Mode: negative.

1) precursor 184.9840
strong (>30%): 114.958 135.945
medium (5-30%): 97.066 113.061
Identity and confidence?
Formula: undetermined. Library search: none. The spectrum may be mixed. It comes off at 24 s. Collision energy 30.

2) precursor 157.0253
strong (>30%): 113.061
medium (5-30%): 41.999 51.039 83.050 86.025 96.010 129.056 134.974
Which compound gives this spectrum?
Composition C5H5N2O4-; not identified further. Much of the strong signal is not assigned to this ion. The spectrum may be mixed. It comes off at 24 s. Collision energy 30.

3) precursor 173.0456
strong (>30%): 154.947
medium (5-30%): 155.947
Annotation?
Ion formula probably C7H9O5-. Much of the strong signal is not assigned to this ion. The spectrum may be mixed. It comes off at 24 s. Collision energy 30.

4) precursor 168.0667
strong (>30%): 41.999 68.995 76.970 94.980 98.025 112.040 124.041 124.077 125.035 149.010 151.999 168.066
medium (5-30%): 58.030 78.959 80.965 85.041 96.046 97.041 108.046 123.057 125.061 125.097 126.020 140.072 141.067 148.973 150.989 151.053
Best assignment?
Ion formula probably C8H10NO3-. Confidence 0.81. The spectrum may be mixed. It comes off at 24 s. Collision energy 30.
Fragment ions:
- m/z 41.999 CNO- loss of C7H10O2
- m/z 58.030 C2H4NO- loss of C6H6O2
- m/z 96.046 C5H6NO- loss of C3H4O2
- m/z 98.025 C4H4NO2- loss of C4H6O
- m/z 108.046 C6H6NO- loss of C2H4O2
- m/z 112.040 C5H6NO2- loss of C3H4O
- m/z 124.041 C6H6NO2- loss of C2H4O
- m/z 124.077 C7H10NO- loss of CO2
- m/z 125.061 C7H9O2- loss of HNCO
- m/z 126.020 C5H4NO3- loss of C3H6
- m/z 140.072 C7H10NO2- loss of CO
- m/z 168.066 C8H10NO3- precursor

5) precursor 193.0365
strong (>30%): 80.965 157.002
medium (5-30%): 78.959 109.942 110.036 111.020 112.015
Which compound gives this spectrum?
Fragments with one fitting formula: 111.020 C4H3N2O2-, 110.036 C4H4N3O-. Formula: undetermined. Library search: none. The spectrum may be mixed. It comes off at 24 s. Collision energy 30.

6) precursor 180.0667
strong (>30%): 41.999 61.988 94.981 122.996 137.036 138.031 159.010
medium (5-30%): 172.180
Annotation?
Ion formula probably C9H10NO3-. This ion alone may not settle the call. The spectrum may be mixed. It comes off at 24 s. Collision energy 30.

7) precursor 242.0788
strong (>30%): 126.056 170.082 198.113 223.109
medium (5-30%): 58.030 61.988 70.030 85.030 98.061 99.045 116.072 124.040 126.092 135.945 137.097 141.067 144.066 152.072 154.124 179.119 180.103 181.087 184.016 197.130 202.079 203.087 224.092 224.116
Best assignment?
Fragments with one fitting formula: 170.082 C8H12NO3-, 152.072 C8H10NO2-, 144.066 C6H10NO3-, 141.067 C6H9N2O2-, 126.056 C6H8NO2-, 124.040 C6H6NO2-, 116.072 C5H10NO2-, 99.045 C5H7O2-, 98.061 C5H8NO-, 85.030 C4H5O2-, 70.030 C3H4NO-, 58.030 C2H4NO-. Formula: undetermined. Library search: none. The spectrum may be mixed. It comes off at 24 s. Collision energy 30.

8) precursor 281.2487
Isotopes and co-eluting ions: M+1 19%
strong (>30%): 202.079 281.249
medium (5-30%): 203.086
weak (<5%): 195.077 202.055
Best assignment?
Ion formula probably C18H33O2-. It comes off at 24 s. Collision energy 30.

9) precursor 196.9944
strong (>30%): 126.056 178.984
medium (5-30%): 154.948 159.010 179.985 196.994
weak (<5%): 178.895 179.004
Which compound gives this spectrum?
Losses from the precursor: H2O to 178.984. Formula: undetermined. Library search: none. The spectrum may be mixed. It comes off at 24 s. Collision energy 30.

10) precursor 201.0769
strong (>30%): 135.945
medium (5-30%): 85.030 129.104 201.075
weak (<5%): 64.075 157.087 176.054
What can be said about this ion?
Fragments with one fitting formula: 85.030 C4H5O2-. Formula: undetermined. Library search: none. The spectrum may be mixed. It comes off at 24 s. Collision energy 30.

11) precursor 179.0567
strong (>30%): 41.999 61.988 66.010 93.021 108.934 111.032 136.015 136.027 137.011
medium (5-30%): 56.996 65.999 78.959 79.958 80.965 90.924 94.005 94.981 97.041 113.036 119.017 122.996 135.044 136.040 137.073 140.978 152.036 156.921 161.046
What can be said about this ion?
Fragments with one fitting formula: 161.046 C6H9O5-, 136.040 C7H6NO2-, 113.036 C4H5N2O2-, 97.041 C4H5N2O-. Formula: undetermined. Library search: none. The spectrum may be mixed. It comes off at 25 s. Collision energy 30.

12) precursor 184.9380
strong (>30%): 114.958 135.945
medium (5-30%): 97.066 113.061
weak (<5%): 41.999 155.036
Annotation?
Formula: undetermined. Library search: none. The spectrum may be mixed. It comes off at 25 s. Collision energy 30.

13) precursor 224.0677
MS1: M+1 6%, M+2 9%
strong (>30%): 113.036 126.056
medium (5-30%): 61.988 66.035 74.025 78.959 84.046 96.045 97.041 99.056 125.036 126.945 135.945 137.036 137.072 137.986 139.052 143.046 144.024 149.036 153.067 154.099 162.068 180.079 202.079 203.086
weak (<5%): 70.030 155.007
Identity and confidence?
Ion formula probably C9H10N3O4-. Confidence 0.53. It comes off at 25 s. Collision energy 30.
Fragment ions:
- m/z 66.035 C4H4N- loss of C5H6N2O4
- m/z 70.030 C3H4NO- loss of C6H6N2O3
- m/z 74.025 C2H4NO2- loss of C7H6N2O2
- m/z 84.046 C4H6NO- loss of C5H4N2O3
- m/z 96.045 C5H6NO- loss of C4H4N2O3
- m/z 97.041 C4H5N2O- loss of C5H5NO3
- m/z 99.056 C4H7N2O- loss of C5H3NO3
- m/z 113.036 C4H5N2O2- loss of C5H5NO2
- m/z 125.036 C5H5N2O2- loss of C4H5NO2
- m/z 126.056 C6H8NO2- loss of C3H2N2O2
- m/z 137.036 C6H5N2O2- loss of C3H5NO2
- m/z 137.072 C7H9N2O- loss of C2HNO3
- m/z 139.052 C6H7N2O2- loss of C3H3NO2
- m/z 143.046 C5H7N2O3- loss of C4H3NO
- m/z 149.036 C7H5N2O2- loss of C2H5NO2
- m/z 153.067 C7H9N2O2- loss of C2HNO2
- m/z 162.068 C8H8N3O- loss of CH2O3

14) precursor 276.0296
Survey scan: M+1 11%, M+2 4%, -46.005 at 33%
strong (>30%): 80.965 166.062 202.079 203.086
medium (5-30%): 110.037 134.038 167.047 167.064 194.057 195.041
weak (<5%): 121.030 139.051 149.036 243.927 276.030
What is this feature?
Ion formula probably C8H10N3O6S-. Much of the strong signal is not assigned to this ion. It comes off at 25 s. Collision energy 30.

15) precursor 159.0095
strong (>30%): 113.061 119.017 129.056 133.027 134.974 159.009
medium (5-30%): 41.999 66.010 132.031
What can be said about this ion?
Formula: undetermined. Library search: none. The spectrum may be mixed. It comes off at 25 s. Collision energy 30.

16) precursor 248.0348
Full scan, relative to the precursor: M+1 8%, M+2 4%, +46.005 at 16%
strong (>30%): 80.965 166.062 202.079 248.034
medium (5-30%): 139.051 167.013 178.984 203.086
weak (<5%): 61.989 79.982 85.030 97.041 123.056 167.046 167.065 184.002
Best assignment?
Ion formula probably C7H10N3O5S-. Confidence 0.86. It comes off at 25 s. Collision energy 30.
Fragment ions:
- m/z 80.965 HO3S- loss of C7H9N3O2
- m/z 97.041 C4H5N2O- loss of C3H5NO4S
- m/z 123.056 C6H7N2O- loss of CH3NO4S
- m/z 139.051 C6H7N2O2- loss of CH3NO3S
- m/z 166.062 C7H8N3O2- loss of H2O3S
- m/z 167.013 C3H7N2O4S- loss of C4H3NO
- m/z 248.034 C7H10N3O5S- precursor

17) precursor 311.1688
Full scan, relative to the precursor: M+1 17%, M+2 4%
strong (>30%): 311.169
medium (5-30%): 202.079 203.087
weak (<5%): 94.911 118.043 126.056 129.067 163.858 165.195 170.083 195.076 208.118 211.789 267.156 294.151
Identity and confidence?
Ion formula probably C17H27O3S-. It comes off at 25 s. Collision energy 30.

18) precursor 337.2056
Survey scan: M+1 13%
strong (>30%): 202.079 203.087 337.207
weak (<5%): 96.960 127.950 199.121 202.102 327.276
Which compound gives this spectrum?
Probably not a sample metabolite as such: calcium adduct ion, CaC18H33O3-. Confidence 0.63. It comes off at 26 s. Collision energy 30.

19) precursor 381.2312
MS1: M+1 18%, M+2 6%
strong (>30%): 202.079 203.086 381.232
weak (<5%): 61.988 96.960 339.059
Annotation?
Ranked ion formulas (unconfirmed): C18H37O6S- (83% of fragment height). If right, neutral C18H38O6S, [M-H]-. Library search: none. It comes off at 26 s. Collision energy 30.

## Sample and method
Instrument: Thermo Orbitrap Exploris 120
Preparation in this study: Cells scraped in cold 80% methanol, sonicated, dried under nitrogen, reconstituted; HILIC (BEH Amide) negative-mode Orbitrap Exploris 120, m/z 70-1050, MS2 HCD; pooled QC injected every 10 runs.
Study design: Untargeted metabolomics of wild-type and CRISPR TIGAR-knockout HT-29 Cl.16E goblet-like colon cells grown in bicarbonate-free DMEM with dialyzed serum. The design compares knockout with wild type, three biological replicates each, to see effects on the pentose phosphate pathway.
Sample metadata: run type: pooled QC; chromatography: HILIC; ACQUITY UPLC BEH Amide (150 x 2.1 mm, 1.7 μm); material: Tumor cells
Data set: Comparative Untargeted Metabolomics of TIGAR-Knockout and Control HT29 CL.16E Cells
